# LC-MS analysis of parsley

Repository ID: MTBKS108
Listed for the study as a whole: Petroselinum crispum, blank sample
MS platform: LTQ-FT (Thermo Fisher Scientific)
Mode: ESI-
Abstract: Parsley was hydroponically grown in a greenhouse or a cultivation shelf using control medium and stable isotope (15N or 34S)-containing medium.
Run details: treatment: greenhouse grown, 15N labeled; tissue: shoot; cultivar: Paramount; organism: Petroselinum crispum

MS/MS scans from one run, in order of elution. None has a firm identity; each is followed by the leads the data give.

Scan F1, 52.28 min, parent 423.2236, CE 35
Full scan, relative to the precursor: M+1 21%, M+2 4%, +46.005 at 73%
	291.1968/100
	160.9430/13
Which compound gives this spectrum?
Composition C19H35O10-; not identified further. This scan alone may not settle the call. Confidence 0.95.
Peak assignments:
291.1968 C18H27O3-
Candidates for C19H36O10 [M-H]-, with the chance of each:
0.09 CCCCCCCCOC1OC(COC2OCC(O)C(O)C2O)C(O)C(O)C1O
0.04 CCCCCCCCOC1OC(CO)C(O)C(O)C1OC1OCC(O)C(O)C1O
0.87 none of these

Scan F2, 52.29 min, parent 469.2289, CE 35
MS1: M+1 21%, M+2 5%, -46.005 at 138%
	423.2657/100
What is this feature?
Composition C20H37O12-; not identified further. Another ion of the same compound would help confirm this. Some main peaks are unassigned, so the spectrum may be mixed.

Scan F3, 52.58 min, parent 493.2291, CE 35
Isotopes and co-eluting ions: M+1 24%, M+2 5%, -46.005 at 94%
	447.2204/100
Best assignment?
Tentative composition C22H37O12-. This scan alone may not settle the call.

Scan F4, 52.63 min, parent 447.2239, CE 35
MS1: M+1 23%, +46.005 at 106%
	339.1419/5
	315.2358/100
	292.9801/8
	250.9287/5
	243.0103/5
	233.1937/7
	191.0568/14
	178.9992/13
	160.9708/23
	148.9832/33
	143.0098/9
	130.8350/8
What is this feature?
Tentative composition C21H35O10-. Another ion of the same compound would help confirm this. Some main peaks are unassigned, so the spectrum may be mixed.

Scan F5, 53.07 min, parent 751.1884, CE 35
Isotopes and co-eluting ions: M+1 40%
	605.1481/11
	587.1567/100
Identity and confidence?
Tentative composition C37H35O17-. Confidence 0.69.
Peak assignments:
605.1481 C35H25O10-
587.1567 C32H27O11-

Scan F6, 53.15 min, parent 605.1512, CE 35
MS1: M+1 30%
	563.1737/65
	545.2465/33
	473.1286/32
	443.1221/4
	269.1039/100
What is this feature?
Tentative composition C28H29O15-. This scan alone may not settle the call. Confidence 0.70.
Peak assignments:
473.1286 C20H25O13-
269.1039 C13H17O6-

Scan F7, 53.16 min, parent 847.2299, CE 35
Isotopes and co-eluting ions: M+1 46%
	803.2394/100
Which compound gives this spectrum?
Tentative composition C39H43O21-. Confidence 0.51.
Peak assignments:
803.2394 C38H43O19- loss of CO2

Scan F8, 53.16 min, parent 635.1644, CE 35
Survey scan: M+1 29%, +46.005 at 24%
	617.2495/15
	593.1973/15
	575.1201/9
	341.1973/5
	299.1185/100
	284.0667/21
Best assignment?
Tentative composition C29H31O16-. This scan alone may not settle the call. Some main peaks are unassigned, so the spectrum may be mixed.

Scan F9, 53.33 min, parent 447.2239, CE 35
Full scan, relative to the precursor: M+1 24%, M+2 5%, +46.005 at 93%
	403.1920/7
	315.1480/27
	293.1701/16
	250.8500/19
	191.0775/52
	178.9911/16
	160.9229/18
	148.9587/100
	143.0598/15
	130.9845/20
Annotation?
Tentative composition C21H35O10-. This scan alone may not settle the call. Some main peaks are unassigned, so the spectrum may be mixed.

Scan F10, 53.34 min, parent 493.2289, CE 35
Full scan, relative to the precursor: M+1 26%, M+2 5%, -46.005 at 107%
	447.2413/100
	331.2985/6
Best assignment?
Tentative composition C22H37O12-. Another ion of the same compound would help confirm this. Some main peaks are unassigned, so the spectrum may be mixed.

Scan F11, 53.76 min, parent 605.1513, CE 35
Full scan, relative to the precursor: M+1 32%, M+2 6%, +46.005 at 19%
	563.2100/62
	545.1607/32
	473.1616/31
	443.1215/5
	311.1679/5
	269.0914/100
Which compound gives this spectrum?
Tentative composition C28H29O15-. This scan alone may not settle the call. Some main peaks are unassigned, so the spectrum may be mixed.

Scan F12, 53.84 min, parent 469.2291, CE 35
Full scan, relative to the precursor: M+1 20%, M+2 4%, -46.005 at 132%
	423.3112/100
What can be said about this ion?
Tentative composition C20H37O12-. This scan alone may not settle the call. Some main peaks are unassigned, so the spectrum may be mixed.

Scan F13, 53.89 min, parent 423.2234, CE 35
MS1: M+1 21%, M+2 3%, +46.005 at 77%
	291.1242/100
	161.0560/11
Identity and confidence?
Tentative composition C19H35O10-. Another ion of the same compound would help confirm this. Confidence 0.80.
Peak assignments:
291.1242 C16H19O5-

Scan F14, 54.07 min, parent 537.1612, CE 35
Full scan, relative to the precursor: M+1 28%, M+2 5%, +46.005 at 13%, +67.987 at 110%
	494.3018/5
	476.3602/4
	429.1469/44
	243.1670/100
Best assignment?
Tentative composition C25H29O13-. This scan alone may not settle the call. Some main peaks are unassigned, so the spectrum may be mixed.

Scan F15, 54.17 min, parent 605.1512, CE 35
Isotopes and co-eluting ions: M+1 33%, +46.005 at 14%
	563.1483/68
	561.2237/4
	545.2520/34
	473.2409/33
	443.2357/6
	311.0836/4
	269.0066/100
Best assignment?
Tentative composition C28H29O15-. This scan alone may not settle the call. Some main peaks are unassigned, so the spectrum may be mixed.

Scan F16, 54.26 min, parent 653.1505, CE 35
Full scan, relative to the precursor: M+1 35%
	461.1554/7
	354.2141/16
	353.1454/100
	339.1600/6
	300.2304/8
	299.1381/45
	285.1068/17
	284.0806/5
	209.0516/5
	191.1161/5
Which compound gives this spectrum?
Tentative composition C32H28F3N4O4S2-. This scan alone may not settle the call. Confidence 0.73.
Candidates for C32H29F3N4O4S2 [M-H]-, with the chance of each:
0.19 CCCCc1nn(-c2ccccc2C(F)(F)F)c(=O)n1Cc1ccc(-c2ccccc2S(=O)(=O)NC(=O)c2sccc2C)cc1
0.06 CCCCc1nn(-c2ccccc2C(F)(F)F)c(=O)n1Cc1ccc(-c2ccccc2S(=O)(=O)NC(=O)c2ccc(C)s2)cc1
0.75 none of these

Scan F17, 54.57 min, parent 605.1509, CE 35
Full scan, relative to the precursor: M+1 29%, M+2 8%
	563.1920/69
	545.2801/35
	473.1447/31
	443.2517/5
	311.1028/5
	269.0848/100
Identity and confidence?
Tentative composition C28H29O15-. This scan alone may not settle the call. Some main peaks are unassigned, so the spectrum may be mixed.

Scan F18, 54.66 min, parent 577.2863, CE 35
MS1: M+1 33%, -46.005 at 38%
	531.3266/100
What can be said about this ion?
Composition C27H45O13-; not identified further. This scan alone may not settle the call. Some main peaks are unassigned, so the spectrum may be mixed.

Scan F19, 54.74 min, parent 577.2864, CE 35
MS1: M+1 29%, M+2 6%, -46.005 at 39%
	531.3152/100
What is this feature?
Composition C27H45O13-; not identified further. This scan alone may not settle the call. Some main peaks are unassigned, so the spectrum may be mixed.
